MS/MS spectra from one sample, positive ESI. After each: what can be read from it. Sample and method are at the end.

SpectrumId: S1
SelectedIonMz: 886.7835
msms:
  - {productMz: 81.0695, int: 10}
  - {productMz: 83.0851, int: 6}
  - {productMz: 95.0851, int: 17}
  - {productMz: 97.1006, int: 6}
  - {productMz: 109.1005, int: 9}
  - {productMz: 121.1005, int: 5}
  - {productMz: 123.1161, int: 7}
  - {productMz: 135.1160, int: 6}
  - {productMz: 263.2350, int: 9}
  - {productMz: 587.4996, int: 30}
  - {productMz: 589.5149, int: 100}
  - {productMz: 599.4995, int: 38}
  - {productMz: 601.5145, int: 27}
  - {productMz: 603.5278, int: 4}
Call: Tentative composition C56H104NO6+. Retention 912 s. CE 27.
Assigned peaks: 81.0695 C6H9+; 83.0851 C6H11+; 95.0851 C7H11+; 97.1006 C7H13+; 109.1005 C8H13+; 121.1005 C9H13+; 123.1161 C9H15+; 135.1160 C10H15+; 263.2350 C18H31O+; 587.4996 C38H67O4+; 589.5149 C38H69O4+; 599.4995 C39H67O4+; 601.5145 C39H69O4+

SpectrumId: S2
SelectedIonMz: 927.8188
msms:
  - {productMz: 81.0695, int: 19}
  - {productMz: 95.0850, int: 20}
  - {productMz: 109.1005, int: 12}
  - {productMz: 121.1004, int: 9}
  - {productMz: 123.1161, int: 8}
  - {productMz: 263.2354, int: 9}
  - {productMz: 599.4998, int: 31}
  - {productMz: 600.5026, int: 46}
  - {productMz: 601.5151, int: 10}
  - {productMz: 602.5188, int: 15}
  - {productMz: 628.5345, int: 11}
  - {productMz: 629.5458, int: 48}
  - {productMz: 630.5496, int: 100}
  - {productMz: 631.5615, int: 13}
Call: The ion is C59H108NO6+. The selected precursor is its M+1 isotope peak. Retention 915 s. CE 27.

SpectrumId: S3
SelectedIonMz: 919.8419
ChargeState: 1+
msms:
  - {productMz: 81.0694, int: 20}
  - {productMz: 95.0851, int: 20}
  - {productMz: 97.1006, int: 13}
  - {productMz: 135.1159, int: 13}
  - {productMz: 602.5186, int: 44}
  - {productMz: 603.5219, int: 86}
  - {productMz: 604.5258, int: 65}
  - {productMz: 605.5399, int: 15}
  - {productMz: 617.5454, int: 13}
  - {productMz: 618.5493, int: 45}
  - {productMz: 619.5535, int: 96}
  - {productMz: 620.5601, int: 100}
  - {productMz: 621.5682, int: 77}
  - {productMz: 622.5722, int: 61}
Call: Tentative composition C57H111N2O6+. Another ion of the same compound would help confirm this. Retention 919 s. CE 27.
Assigned peaks: 81.0694 C6H9+; 95.0851 C7H11+; 97.1006 C7H13+; 135.1159 C10H15+; 604.5258 C38H70NO4+; 620.5601 C39H74NO4+; 622.5722 C39H76NO4+

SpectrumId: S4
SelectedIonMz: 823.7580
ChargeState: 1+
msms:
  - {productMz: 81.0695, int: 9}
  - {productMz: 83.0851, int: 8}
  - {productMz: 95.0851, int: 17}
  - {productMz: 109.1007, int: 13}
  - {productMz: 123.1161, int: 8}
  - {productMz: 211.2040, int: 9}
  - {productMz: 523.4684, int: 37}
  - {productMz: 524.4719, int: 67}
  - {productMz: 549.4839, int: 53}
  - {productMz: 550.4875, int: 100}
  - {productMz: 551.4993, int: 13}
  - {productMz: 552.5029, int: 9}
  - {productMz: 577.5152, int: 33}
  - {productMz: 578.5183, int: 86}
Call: The ion is C51H100NO6+. The selected precursor is its M+1 isotope peak. Retention 914 s. CE 27.

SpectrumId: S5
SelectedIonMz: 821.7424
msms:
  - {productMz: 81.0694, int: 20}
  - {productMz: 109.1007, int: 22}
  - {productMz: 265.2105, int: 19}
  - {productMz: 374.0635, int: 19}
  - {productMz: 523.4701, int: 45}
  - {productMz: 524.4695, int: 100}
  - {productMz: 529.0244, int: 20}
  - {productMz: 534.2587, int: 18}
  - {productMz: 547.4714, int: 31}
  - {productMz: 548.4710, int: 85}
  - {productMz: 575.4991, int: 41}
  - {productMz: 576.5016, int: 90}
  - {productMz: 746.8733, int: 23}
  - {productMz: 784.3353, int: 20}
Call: Tentative composition C51H98NO6+. The selected precursor is its M+1 isotope peak. Retention 911 s. CE 27.

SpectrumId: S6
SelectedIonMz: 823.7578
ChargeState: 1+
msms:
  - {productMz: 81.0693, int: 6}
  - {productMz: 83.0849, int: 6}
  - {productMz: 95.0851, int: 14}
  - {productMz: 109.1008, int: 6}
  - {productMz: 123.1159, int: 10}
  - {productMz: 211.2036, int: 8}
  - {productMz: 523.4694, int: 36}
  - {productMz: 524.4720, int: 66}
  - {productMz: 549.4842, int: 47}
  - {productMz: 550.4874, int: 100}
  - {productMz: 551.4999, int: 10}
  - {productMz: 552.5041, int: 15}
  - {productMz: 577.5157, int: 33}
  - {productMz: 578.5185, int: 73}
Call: The ion is C51H100NO6+. The selected precursor is its M+1 isotope peak. Retention 921 s. CE 27.

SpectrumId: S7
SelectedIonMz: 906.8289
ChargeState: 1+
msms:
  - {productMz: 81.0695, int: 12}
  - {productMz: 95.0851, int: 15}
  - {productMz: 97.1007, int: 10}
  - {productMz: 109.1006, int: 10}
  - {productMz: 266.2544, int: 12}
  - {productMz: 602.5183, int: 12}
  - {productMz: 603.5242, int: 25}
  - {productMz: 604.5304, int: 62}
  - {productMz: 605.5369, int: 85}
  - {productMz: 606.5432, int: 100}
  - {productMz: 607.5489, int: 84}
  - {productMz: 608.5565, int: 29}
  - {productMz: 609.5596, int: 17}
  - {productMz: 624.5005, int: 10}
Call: Tentative composition C57H110NO6+. The selected precursor is its M+2 isotope peak. Retention 918 s. CE 27.

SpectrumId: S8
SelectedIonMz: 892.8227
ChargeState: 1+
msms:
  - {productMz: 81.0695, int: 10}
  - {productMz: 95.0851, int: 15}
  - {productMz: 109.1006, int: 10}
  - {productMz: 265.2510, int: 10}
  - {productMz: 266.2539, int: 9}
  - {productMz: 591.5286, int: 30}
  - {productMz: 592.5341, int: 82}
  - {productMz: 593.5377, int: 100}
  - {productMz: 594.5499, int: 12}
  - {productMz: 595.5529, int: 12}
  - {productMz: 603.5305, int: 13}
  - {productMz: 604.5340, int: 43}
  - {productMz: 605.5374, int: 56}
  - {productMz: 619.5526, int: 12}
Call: The ion is C56H108NO6+. The selected precursor is its M+2 isotope peak. Retention 915 s. CE 27.

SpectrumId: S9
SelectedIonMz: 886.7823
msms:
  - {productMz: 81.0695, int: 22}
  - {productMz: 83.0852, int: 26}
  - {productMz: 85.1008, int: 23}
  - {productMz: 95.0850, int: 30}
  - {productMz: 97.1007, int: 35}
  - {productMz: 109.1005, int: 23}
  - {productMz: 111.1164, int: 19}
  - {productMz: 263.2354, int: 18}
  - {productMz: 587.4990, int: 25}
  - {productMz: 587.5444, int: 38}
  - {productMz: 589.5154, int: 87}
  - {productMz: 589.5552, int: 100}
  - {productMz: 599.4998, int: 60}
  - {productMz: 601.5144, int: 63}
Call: Tentative composition C56H104NO6+. A better scan would help confirm this. Retention 920 s. CE 27.
Assigned peaks: 81.0695 C6H9+; 83.0852 C6H11+; 85.1008 C6H13+; 95.0850 C7H11+; 97.1007 C7H13+; 109.1005 C8H13+; 111.1164 C8H15+; 263.2354 C18H31O+; 587.4990 C38H67O4+; 589.5154 C38H69O4+; 599.4998 C39H67O4+; 601.5144 C39H69O4+

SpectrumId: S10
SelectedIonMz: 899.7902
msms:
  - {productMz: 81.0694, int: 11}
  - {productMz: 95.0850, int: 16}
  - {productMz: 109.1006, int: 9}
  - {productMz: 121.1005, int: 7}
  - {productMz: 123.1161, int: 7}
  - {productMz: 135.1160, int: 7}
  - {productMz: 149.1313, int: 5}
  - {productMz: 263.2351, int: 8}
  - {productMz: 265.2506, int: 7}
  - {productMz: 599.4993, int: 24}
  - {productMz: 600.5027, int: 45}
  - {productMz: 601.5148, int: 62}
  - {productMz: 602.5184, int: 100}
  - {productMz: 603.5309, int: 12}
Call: The ion is C57H104NO6+. The selected precursor is its M+1 isotope peak. Retention 914 s. CE 27.

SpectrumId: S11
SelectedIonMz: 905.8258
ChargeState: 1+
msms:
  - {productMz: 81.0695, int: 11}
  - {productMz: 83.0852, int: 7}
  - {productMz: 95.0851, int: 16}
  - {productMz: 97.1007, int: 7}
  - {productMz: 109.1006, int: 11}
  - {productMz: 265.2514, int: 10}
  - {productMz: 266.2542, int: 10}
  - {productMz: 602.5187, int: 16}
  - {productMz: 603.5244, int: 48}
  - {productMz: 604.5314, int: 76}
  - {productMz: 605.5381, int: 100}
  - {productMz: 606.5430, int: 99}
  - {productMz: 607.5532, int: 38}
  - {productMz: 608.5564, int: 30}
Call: The ion is C56H109N2O6+. Another ion of the same compound would help confirm this. Retention 917 s. CE 27.

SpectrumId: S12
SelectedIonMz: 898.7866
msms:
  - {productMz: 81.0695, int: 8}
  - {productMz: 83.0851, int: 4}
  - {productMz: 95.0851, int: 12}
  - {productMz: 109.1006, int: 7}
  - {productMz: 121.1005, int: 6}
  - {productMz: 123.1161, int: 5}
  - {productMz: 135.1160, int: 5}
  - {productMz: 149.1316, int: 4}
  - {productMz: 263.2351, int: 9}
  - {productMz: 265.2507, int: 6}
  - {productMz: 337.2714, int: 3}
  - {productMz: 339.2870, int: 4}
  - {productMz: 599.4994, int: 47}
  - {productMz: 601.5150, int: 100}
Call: Tentative composition C57H104NO6+. Retention 914 s. CE 27.
Assigned peaks: 81.0695 C6H9+; 95.0851 C7H11+; 109.1006 C8H13+; 121.1005 C9H13+; 123.1161 C9H15+; 135.1160 C10H15+; 263.2351 C18H31O+; 265.2507 C18H33O+; 599.4994 C39H67O4+; 601.5150 C39H69O4+

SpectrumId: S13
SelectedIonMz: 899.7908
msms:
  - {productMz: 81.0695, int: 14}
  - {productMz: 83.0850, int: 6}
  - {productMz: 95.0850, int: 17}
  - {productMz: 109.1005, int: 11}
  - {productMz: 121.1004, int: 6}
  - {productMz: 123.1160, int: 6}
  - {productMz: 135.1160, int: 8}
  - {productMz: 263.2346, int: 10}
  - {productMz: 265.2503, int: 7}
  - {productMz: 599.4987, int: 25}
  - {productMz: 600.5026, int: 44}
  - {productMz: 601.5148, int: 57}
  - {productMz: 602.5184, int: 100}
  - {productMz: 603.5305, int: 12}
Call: The ion is C57H104NO6+. Class: Glycerolipids. The selected precursor is its M+1 isotope peak. Retention 921 s. CE 27.

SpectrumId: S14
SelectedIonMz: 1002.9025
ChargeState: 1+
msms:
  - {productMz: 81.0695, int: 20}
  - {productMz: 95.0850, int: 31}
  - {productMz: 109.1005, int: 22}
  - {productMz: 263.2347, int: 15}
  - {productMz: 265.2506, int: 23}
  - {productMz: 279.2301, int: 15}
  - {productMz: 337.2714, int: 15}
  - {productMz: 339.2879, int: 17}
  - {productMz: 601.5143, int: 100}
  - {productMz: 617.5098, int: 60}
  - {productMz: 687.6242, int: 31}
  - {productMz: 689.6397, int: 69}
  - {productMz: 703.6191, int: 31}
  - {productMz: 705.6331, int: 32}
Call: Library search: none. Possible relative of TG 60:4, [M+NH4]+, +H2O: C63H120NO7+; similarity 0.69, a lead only. No confident formula. By mass alone: 109.1005 C8H13+, 95.0850 C7H11+, 81.0695 C6H9+. Retention 913 s. CE 27.

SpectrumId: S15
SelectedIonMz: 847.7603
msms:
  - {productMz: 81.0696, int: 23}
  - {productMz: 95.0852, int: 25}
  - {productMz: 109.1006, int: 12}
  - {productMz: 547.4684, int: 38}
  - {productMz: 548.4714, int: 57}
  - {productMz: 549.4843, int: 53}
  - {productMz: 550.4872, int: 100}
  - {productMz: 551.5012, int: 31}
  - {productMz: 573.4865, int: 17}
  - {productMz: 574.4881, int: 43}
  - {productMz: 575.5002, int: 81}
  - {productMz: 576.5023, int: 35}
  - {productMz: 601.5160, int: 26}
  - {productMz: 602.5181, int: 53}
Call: The ion is C53H100NO6+. The selected precursor is its M+1 isotope peak. Retention 911 s. CE 27.

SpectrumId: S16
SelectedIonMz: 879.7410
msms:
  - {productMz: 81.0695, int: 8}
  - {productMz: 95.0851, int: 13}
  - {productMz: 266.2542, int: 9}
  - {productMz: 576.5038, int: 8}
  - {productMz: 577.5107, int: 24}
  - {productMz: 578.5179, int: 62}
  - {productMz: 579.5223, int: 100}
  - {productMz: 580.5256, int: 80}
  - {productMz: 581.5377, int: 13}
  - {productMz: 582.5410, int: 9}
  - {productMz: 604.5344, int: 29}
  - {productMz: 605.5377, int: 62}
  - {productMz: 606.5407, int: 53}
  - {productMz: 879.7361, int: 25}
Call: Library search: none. No confident formula. By mass alone: 95.0851 C7H11+, 81.0695 C6H9+. The spectrum may be mixed. Retention 914 s. CE 27.

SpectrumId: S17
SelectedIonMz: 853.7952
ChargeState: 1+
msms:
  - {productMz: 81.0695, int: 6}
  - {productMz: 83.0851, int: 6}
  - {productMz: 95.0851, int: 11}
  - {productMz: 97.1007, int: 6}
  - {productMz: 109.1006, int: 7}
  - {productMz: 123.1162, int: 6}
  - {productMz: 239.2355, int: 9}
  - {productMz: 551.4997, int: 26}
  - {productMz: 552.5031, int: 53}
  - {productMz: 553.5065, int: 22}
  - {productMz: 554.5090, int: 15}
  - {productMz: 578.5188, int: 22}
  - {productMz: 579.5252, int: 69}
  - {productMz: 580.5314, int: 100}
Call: The ion is C52H105N2O6+. Another ion of the same compound would help confirm this. Retention 921 s. CE 27.

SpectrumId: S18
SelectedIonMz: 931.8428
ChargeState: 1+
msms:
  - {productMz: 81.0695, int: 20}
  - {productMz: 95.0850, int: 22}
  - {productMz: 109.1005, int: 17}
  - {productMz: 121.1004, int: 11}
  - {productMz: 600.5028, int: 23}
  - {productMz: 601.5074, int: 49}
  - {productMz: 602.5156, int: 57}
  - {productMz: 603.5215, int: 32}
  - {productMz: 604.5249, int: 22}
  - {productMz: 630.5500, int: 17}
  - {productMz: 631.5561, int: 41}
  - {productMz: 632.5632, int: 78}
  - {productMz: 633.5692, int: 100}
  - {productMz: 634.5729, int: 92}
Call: The ion is C58H111N2O6+. Another ion of the same compound would help confirm this. Retention 916 s. CE 27.

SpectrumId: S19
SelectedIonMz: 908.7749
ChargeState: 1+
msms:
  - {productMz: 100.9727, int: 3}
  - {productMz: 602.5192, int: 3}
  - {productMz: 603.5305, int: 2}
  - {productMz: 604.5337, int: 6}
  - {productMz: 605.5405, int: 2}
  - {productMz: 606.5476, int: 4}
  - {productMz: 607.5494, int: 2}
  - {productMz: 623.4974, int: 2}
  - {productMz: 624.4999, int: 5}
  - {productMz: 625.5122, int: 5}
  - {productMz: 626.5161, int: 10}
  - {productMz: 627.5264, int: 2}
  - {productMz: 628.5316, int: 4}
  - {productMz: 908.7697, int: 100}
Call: Tentative composition C57H104NaO6+. The selected precursor is its M+1 isotope peak. Retention 919 s. CE 27.

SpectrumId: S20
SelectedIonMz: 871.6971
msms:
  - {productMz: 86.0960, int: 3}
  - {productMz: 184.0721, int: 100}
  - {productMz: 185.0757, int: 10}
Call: Lipid PC 42:2 (C50H96NO8P, [M+H]+); chains and positions are not fixed. The selected precursor is its M+1 isotope peak. Retention 920 s. CE 27.

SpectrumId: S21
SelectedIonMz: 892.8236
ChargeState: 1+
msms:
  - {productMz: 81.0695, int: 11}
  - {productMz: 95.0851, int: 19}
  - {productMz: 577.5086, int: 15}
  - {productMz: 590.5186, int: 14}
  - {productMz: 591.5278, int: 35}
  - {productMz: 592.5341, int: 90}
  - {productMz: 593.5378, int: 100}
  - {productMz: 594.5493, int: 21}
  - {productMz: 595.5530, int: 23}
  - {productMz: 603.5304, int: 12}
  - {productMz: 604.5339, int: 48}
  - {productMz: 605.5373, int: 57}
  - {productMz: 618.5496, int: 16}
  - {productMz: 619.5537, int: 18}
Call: The ion is C56H108NO6+. The selected precursor is its M+2 isotope peak. Retention 922 s. CE 27.

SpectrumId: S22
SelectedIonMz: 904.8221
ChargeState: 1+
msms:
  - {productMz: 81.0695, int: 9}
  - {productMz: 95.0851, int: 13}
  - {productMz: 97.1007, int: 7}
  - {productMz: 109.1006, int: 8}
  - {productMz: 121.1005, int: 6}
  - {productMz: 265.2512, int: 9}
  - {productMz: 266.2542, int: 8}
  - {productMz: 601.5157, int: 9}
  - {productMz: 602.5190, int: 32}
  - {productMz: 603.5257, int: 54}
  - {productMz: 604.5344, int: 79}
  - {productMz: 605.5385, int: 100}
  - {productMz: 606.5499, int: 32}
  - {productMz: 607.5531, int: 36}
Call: Tentative composition C57H108NO6+. The selected precursor is its M+2 isotope peak. Retention 917 s. CE 27.

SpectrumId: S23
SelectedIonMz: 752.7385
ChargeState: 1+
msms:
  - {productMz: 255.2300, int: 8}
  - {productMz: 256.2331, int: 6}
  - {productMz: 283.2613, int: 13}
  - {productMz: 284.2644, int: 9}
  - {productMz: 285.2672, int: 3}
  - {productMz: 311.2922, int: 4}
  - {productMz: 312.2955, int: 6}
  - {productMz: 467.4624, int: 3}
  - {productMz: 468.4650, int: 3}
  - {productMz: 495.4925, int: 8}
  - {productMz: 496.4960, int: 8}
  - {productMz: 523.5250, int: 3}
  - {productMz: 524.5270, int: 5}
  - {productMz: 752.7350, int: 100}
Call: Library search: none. No confident formula. Retention 918 s. CE 27.

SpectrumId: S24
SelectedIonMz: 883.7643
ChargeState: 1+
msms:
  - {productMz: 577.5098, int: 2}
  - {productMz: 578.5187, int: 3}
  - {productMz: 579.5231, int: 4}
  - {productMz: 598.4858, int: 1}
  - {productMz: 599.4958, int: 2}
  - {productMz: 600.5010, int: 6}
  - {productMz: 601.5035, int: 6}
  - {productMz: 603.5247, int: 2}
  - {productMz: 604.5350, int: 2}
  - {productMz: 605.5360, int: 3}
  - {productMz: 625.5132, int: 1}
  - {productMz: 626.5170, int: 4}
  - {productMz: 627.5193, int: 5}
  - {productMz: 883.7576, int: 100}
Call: The ion is C55H102NaO6+. The selected precursor is its M+2 isotope peak. Retention 916 s. CE 27.

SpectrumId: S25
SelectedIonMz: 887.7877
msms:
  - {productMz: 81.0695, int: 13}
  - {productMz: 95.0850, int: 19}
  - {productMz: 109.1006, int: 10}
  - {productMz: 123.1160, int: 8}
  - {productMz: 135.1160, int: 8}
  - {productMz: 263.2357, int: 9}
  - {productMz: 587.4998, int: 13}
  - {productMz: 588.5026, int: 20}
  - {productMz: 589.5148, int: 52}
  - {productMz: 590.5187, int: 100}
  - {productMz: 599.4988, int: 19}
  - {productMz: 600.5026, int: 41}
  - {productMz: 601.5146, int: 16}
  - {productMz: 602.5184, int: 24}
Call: The ion is C56H104NO6+. The selected precursor is its M+1 isotope peak. Retention 912 s. CE 27.

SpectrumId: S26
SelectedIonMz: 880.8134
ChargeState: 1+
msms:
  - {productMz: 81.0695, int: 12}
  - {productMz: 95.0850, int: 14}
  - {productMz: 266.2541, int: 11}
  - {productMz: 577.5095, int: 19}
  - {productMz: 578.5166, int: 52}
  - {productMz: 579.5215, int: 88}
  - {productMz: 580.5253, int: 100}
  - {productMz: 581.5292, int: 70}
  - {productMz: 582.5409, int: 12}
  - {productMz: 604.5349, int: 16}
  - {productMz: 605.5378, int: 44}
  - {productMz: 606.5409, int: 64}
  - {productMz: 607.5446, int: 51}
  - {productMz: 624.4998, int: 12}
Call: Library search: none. No confident formula. By mass alone: 95.0850 C7H11+, 81.0695 C6H9+. Retention 918 s. CE 27.

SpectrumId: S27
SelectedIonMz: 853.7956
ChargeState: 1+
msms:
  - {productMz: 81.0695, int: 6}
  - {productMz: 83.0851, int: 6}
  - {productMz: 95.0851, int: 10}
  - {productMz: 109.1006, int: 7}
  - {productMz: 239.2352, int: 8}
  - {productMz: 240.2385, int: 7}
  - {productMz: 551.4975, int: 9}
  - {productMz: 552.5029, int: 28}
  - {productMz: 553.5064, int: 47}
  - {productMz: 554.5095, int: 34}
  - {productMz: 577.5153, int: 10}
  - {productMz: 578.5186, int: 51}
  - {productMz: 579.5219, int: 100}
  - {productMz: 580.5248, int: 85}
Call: The ion is C52H105N2O6+. Another ion of the same compound would help confirm this. Retention 914 s. CE 27.

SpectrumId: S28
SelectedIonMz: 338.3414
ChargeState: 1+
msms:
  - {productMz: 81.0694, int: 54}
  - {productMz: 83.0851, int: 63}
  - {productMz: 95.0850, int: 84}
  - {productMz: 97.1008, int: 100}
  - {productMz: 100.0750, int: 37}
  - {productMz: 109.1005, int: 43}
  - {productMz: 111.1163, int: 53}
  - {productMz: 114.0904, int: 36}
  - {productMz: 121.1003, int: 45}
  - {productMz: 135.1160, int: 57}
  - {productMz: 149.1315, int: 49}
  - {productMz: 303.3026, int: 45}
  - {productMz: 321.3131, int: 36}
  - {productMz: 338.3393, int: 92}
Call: Ion C22H44NO+, likely [M+H]+ of C22H43NO; structure open. Retention 913 s. CE 27.
Assigned peaks: 81.0694 C6H9+; 83.0851 C6H11+; 95.0850 C7H11+; 97.1008 C7H13+; 100.0750 C5H10NO+; 109.1005 C8H13+; 111.1163 C8H15+; 114.0904 C6H12NO+; 121.1003 C9H13+; 135.1160 C10H15+; 149.1315 C11H17+; 303.3026 C22H39+ (H2O + NH3 lost); 321.3131 C22H41O+ (NH3 lost); 338.3393 C22H44NO+ precursor

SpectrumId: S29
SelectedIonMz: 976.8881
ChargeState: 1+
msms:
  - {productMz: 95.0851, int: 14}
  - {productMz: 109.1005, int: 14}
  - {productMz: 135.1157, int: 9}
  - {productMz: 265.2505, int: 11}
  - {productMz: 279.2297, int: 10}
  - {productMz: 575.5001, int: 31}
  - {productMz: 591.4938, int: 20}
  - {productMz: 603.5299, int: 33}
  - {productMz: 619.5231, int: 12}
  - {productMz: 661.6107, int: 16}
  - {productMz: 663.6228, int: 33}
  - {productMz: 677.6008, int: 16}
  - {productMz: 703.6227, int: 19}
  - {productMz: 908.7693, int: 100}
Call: Tentative composition C61H118NO7+. Retention 913 s. CE 27.
Assigned peaks: 95.0851 C7H11+; 109.1005 C8H13+; 135.1157 C10H15+; 265.2505 C18H33O+; 279.2297 C18H31O2+; 575.5001 C37H67O4+; 591.4938 C37H67O5+; 603.5299 C39H71O4+; 661.6107 C43H81O4+; 663.6228 C43H83O4+

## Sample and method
Organism: Helicoverpa armigera
Instrument: Thermo Fusion Tribrid Orbitrap
Medium: artificial diet
Material: whole larvae
Method: positive mode
Time: mid response (12-24 h)
Treatment: artificial diet (control)
Sample metadata: sample source: Mid
Study: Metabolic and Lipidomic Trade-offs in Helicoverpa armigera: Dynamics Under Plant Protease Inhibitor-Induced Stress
